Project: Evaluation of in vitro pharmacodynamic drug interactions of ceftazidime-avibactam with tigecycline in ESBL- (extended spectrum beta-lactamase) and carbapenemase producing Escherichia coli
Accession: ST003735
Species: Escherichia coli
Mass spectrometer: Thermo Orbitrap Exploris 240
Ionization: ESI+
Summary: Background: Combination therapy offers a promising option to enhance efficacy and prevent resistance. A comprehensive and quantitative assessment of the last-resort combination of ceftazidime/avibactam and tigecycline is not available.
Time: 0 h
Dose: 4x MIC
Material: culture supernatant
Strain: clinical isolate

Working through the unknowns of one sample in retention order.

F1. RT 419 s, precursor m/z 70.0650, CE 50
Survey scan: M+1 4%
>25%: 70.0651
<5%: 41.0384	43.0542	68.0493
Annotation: The ion is C4H8N+. Confidence 0.99.
Peak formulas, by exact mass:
  70.0651 C4H8N+ (precursor)
  43.0542 C3H7+ (loss of HCN)
  41.0384 C3H5+ (loss of CH3N)

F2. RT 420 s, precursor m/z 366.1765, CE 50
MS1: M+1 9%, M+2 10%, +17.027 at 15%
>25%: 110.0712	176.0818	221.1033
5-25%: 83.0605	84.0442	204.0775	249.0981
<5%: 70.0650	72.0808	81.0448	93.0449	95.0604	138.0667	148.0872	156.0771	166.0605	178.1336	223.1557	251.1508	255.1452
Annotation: Tentatively CC(C)C(NC(=O)C(Cc1cnc[nH]1)NC(=O)C(N)CCC(=O)O)C(=O)O or a related isomer (C16H25N5O6, [M+H-H2O]+). Class: Polypeptides. Confidence 0.50.
Candidates, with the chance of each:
  CC(C)C(NC(=O)C(Cc1cnc[nH]1)NC(=O)C1CCC(=O)N1)C(=O)O as [M+H]+ (in silico): 0.13
  CC(C)C(NC(=O)C(Cc1cnc[nH]1)NC(=O)C(N)CCC(=O)O)C(=O)O as [M+H-H2O]+: 0.12
  something else: 0.75
Peak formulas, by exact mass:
  249.0981 C11H13N4O3+
  223.1557 C11H19N4O+
  221.1033 C10H13N4O2+
  204.0775 C10H10N3O2+
  176.0818 C9H10N3O+
  148.0872 C8H10N3+
  110.0712 C5H8N3+
  95.0604 C5H7N2+
  93.0449 C5H5N2+
  84.0442 C4H6NO+
  83.0605 C4H7N2+

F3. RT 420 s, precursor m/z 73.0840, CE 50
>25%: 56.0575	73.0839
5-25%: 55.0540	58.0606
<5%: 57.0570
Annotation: The ion is C4H10N+. The selected precursor is its M+1 isotope peak.

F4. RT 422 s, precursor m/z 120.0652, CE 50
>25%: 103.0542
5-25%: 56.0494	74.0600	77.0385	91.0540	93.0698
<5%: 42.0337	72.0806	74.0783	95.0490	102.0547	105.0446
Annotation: The ion is C4H10NO3+. The spectrum may be mixed.

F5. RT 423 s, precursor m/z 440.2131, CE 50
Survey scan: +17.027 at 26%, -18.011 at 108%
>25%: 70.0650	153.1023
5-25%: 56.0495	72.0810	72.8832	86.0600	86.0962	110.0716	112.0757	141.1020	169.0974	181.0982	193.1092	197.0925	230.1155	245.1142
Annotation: Fragments with one fitting formula: 169.0974 C8H13N2O2+, 153.1023 C8H13N2O+, 141.1020 C7H13N2O+, 112.0757 C6H10NO+, 110.0716 C5H8N3+, 86.0962 C5H12N+, 86.0600 C4H8NO+, 72.0810 C4H10N+, 70.0650 C4H8N+, 56.0495 C3H6N+. Possible markers: 110.0716 (histidine immonium), 70.0650 (proline immonium).

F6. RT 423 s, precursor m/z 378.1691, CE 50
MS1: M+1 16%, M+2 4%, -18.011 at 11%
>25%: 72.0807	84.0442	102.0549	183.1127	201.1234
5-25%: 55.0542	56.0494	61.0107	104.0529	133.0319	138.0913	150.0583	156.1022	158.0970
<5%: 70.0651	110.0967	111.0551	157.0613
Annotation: Tentatively Glu-Val-Met, CSCCC(NC(=O)C(NC(=O)C(N)CCC(=O)O)C(C)C)C(=O)O or a related isomer (C15H27N3O6S, [M+H]+). Confidence 0.52.
Candidates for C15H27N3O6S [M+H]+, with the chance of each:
  Glu-Val-Met, CSCCC(NC(=O)C(NC(=O)C(N)CCC(=O)O)C(C)C)C(=O)O: 0.37
  something else: 0.63
Peak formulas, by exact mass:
  201.1234 C9H17N2O3+
  183.1127 C9H15N2O2+
  158.0970 C11H12N+
  156.1022 C8H14NO2+
  150.0583 C5H12NO2S+
  138.0913 C8H12NO+
  133.0319 C5H9O2S+
  104.0529 C4H10NS+
  102.0549 C4H8NO2+
  84.0442 C4H6NO+
  72.0807 C4H10N+
  61.0107 C2H5S+
  56.0494 C3H6N+
  55.0542 C4H7+

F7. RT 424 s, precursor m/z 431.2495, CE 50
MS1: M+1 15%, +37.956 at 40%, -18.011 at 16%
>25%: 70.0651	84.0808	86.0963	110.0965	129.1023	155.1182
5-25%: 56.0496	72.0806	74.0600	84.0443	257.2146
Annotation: Best ion formula, uncertain: C19H35N4O7+. Confidence 0.57.
Peak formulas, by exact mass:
  257.2146 C18H27N+•
  155.1182 C8H15N2O+
  129.1023 C6H13N2O+
  110.0965 C7H12N+
  86.0963 C5H12N+
  84.0808 C5H10N+
  84.0443 C4H6NO+
  74.0600 C3H8NO+
  72.0806 C4H10N+
  70.0651 C4H8N+
  56.0496 C3H6N+

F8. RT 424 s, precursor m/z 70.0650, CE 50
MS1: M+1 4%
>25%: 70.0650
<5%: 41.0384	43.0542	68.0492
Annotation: The ion is C4H8N+. Confidence 0.99.
Peak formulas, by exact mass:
  70.0650 C4H8N+ (precursor)
  43.0542 C3H7+ (loss of HCN)
  41.0384 C3H5+ (loss of CH3N)

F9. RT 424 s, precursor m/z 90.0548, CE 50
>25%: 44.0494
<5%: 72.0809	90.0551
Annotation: [M+H]+ of C3H7NO2; best candidate, uncertain: Alanine, CC(N)C(=O)O. Confidence 0.51.
Candidates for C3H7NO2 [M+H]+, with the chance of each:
  Alanine, CC(N)C(=O)O: 0.51
  Sarcosine, CNCC(=O)O: 0.13
  something else: 0.36
Peak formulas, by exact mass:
  90.0551 C3H8NO2+ (precursor)
  44.0494 C2H6N+ (loss of CH2O2)

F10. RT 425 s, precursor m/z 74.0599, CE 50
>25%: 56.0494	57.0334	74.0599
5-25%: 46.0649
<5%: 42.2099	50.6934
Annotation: Ion C3H8NO+, likely [M+H]+ of C3H7NO; structure open. Confidence 0.89.
Candidates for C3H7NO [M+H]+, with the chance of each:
  Aminoacetone, CC(=O)CN: 0.39
  Propanamide, CCC(N)=O: 0.09
  2-aminoprop-2-en-1-ol, C=C(N)CO: 0.03
  something else: 0.49
Peak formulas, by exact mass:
  74.0599 C3H8NO+ (precursor)
  57.0334 C3H5O+ (loss of NH3)
  56.0494 C3H6N+ (loss of H2O)
  46.0649 C2H8N+ (loss of CO)

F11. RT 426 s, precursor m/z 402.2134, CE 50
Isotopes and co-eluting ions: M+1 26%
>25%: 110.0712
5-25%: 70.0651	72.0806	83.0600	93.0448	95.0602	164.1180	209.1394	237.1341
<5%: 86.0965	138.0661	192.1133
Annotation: Likely CC(C)C(NC(=O)C(N)Cc1cnc[nH]1)C(=O)NC(Cc1ccccc1)C(=O)O or a close isomer (C20H27N5O4, [M+H]+). Confidence 0.76.
Candidates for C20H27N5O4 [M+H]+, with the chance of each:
  CC(C)C(NC(=O)C(N)Cc1cnc[nH]1)C(=O)NC(Cc1ccccc1)C(=O)O: 0.76
  something else: 0.24
Peak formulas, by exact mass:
  237.1341 C11H17N4O2+
  209.1394 C10H17N4O+
  164.1180 C9H14N3+
  110.0712 C5H8N3+
  95.0602 C5H7N2+
  93.0448 C5H5N2+
  83.0600 C4H7N2+
  72.0806 C4H10N+
  70.0651 C4H8N+

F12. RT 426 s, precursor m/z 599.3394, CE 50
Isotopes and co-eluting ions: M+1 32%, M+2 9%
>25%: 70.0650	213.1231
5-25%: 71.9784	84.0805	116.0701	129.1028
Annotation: Best ion formula, uncertain: C27H47N6O9+. This spectrum alone may not be enough to confirm it. Confidence 0.74.
Peak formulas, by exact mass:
  213.1231 C10H17N2O3+
  129.1028 C6H13N2O+
  116.0701 C5H10NO2+
  84.0805 C5H10N+
  70.0650 C4H8N+

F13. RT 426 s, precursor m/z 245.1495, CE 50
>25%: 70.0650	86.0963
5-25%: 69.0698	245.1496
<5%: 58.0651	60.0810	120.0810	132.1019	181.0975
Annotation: Ion C11H21N2O4+, likely [M+H]+ of C11H20N2O4; structure open. Confidence 0.89. The spectrum may be mixed.
Peak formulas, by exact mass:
  245.1496 C11H21N2O4+ (precursor)
  86.0963 C5H12N+
  70.0650 C4H8N+
  69.0698 C5H9+

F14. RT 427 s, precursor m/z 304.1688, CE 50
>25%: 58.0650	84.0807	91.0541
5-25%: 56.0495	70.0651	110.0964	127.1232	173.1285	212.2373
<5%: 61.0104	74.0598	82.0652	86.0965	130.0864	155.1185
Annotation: Fragments with one fitting formula: 173.1285 C8H17N2O2+, 127.1232 C7H15N2+, 110.0964 C7H12N+, 91.0541 C7H7+, 84.0807 C5H10N+, 70.0651 C4H8N+, 58.0650 C3H8N+, 56.0495 C3H6N+. Possible markers: 91.0541 (benzyl or tropylium), 84.0807 (lysine or pipecolate immonium). Candidate ion formulas, none certain: C21H22NO+ (73% of fragment height). The spectrum may be mixed.

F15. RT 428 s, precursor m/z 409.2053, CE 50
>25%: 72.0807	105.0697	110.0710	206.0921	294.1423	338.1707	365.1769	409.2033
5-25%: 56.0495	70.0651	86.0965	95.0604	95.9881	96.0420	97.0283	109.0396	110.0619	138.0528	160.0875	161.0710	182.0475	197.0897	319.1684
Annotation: Ion C17H30N4NaO6+, likely [M+Na]+ of C17H30N4O6; structure open. Confidence 0.89. The spectrum may be mixed.
Peak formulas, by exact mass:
  409.2033 C17H30N4NaO6+ (precursor)
  338.1707 C16H24N3O5+ (loss of CH6NNaO)
  294.1423 C12H21N3NaO4+
  206.0921 C10H12N3O2+
  197.0897 C7H14N2NaO3+
  182.0475 C11H6N2O+•
  161.0710 C9H9N2O+
  160.0875 C9H10N3+
  138.0528 C5H9NNaO2+
  110.0710 C5H8N3+
  109.0396 C5H5N2O+
  105.0697 C8H9+
  97.0283 C5H5O2+
  96.0420 C3H7NNaO+
  95.0604 C5H7N2+
  86.0965 C5H12N+
  72.0807 C4H10N+
  70.0651 C4H8N+
  56.0495 C3H6N+

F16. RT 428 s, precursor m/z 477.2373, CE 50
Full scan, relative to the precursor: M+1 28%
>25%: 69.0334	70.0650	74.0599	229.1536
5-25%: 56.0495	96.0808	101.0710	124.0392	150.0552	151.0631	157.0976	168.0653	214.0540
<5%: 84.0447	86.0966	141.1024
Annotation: The ion is C20H37N4O7S+. This scan alone may not settle the call. Confidence 0.95.
Peak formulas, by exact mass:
  229.1536 C11H21N2O3+
  168.0653 C8H10NO3+
  157.0976 C7H13N2O2+
  151.0631 C8H9NO2+•
  150.0552 C8H8NO2+
  124.0392 C6H6NO2+
  101.0710 C4H9N2O+
  96.0808 C6H10N+
  86.0966 C5H12N+
  74.0599 C3H8NO+
  70.0650 C4H8N+
  69.0334 C4H5O+
  56.0495 C3H6N+
